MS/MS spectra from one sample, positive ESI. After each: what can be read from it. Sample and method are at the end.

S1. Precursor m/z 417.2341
417.239 <24.5> = precursor; 399.109 <10.2>
304.154 <7.0> = C17H22NO4+; 302.170 <8.9> = C13H24N3O5+
285.185 <16.0>; 284.983 <9.2>
257.191 <9.9>; 257.175 <14.6>
254.109 <19.8>; 253.005 <12.8>
217.119 <13.4> = C9H17N2O4+; 215.142 <10.2> = C15H19O+
210.086 <7.9> = C9H12N3O3+; 203.103 <31.0> = C8H15N2O4+
199.111 <10.3> = C14H15O+; 187.145 <24.8> = C9H19N2O2+
186.112 <8.4> = C9H16NO3+; 185.092 <12.9> = C8H13N2O3+
180.977 <6.9>; 148.082 <10.7>
147.079 <8.0>; 145.100 <8.3> = C11H13+
144.102 <100.0> = C7H14NO2+; 116.069 <19.6>
98.096 <12.2> = C6H12N+; 86.098 <24.2> = C5H12N+
72.082 <9.3> = C4H10N+; 70.066 <10.9> = C4H8N+
Which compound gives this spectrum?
Tentative composition C18H33N4O7+. The call may need more than this one scan. Retention 178 s.

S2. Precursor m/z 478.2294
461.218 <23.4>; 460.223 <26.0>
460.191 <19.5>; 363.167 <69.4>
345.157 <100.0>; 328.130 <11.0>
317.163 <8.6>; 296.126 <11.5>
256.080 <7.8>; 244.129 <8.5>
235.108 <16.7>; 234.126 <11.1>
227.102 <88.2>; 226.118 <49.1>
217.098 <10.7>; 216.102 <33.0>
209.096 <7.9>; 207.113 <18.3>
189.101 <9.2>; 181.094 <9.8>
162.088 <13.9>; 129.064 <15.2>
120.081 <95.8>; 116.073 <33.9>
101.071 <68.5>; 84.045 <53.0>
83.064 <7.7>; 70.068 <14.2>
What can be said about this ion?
Fragments with one fitting formula: 120.081 C8H10N+, 101.071 C4H9N2O+, 84.045 C4H6NO+. Possible markers: 120.081 (phenylalanine immonium), 84.045 (glutamate or glutamine fragment). Retention 180 s.

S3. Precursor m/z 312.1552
294.177 <12.2>; 294.142 <43.8>
284.187 <14.3>; 266.153 <13.9>
248.131 <6.7>; 248.092 <20.1> = C13H14NO4+ loss of CH8N2O
240.115 <8.8> = C14H14N3O+ loss of H8O4; 237.122 <8.7> = C12H17N2O3+ loss of C2H5NO2
228.065 <8.6>; 222.084 <8.5>
209.127 <16.4> = C11H17N2O2+; 194.080 <7.9> = C10H12NO3+
178.133 <30.3> = C10H16N3+; 148.076 <10.4> = C9H10NO+
146.083 <17.1>; 138.090 <40.0>
138.056 <63.8> = C7H8NO2+; 136.081 <12.4>
132.083 <9.0>; 120.082 <7.8> = C8H10N+
110.094 <8.9>; 110.061 <100.0> = C6H8NO+
109.070 <10.4>; 95.064 <8.3>
82.066 <33.3> = C5H8N+; 73.030 <7.3> = C3H5O2+
72.081 <27.6> = C4H10N+; 70.068 <7.7>
What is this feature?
Tentative composition C14H22N3O5+. Retention 183 s.

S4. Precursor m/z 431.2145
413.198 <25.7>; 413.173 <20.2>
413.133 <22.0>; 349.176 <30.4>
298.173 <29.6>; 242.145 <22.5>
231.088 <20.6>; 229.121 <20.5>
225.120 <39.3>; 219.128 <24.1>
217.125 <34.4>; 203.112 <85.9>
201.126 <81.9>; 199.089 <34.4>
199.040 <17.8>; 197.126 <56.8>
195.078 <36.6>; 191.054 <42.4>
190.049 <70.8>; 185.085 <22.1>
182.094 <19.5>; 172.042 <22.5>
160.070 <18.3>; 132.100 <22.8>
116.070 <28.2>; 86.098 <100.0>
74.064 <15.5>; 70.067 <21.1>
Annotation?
Fragments with one fitting formula: 116.070 C5H10NO2+, 86.098 C5H12N+. Possible markers: 86.098 (leucine or isoleucine immonium). Retention 183 s.

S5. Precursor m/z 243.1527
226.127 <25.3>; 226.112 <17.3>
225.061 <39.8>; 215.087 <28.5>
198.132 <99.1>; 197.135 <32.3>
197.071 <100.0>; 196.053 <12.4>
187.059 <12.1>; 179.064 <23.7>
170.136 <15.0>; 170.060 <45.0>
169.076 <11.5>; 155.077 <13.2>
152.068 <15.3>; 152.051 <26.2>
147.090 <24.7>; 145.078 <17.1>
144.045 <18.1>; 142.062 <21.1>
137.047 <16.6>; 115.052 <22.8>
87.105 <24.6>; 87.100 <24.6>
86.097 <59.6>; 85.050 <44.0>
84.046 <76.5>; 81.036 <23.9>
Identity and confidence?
Tentative composition C11H20N3O3+. What was isolated is the M+1 isotope of that ion. Retention 185 s.

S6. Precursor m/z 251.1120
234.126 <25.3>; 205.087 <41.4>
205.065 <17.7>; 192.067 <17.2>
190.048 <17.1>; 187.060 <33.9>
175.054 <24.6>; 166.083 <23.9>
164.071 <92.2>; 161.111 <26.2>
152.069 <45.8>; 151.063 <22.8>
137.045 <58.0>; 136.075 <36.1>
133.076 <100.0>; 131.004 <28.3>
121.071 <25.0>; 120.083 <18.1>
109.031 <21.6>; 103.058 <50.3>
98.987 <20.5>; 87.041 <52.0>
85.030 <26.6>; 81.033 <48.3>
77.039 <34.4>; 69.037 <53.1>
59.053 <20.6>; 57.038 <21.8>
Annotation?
Fragments with one fitting formula: 133.076 C8H9N2+, 77.039 C6H5+. Retention 186 s.

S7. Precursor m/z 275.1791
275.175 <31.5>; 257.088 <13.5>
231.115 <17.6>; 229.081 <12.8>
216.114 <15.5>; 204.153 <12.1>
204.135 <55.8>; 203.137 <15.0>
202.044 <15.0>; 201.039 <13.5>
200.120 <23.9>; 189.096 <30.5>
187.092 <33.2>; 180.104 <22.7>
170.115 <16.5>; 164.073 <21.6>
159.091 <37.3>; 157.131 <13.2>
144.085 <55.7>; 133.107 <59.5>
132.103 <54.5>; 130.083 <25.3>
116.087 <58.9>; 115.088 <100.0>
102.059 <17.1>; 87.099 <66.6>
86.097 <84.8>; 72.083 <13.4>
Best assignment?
Ion formula C12H24N3O4+; adduct and structure open. What was isolated is the M+1 isotope of that ion. Retention 188 s.

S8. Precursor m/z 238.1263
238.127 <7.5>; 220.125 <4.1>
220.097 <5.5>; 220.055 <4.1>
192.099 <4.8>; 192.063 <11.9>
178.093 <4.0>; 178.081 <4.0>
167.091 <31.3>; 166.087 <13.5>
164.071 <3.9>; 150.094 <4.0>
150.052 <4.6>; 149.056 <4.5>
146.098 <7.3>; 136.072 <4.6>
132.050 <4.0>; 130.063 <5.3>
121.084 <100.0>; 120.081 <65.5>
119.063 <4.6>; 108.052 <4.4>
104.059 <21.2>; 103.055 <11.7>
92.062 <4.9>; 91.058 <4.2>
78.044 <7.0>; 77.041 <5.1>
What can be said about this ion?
Ion formula C12H17N2O3+; adduct and structure open. What was isolated is the M+1 isotope of that ion. Retention 190 s.

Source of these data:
Source given for the study: vinegar
Mass spectrometer: Agilent 5977B,  TripleTOF5600
This injection: material: commercial vinegar
Dataset: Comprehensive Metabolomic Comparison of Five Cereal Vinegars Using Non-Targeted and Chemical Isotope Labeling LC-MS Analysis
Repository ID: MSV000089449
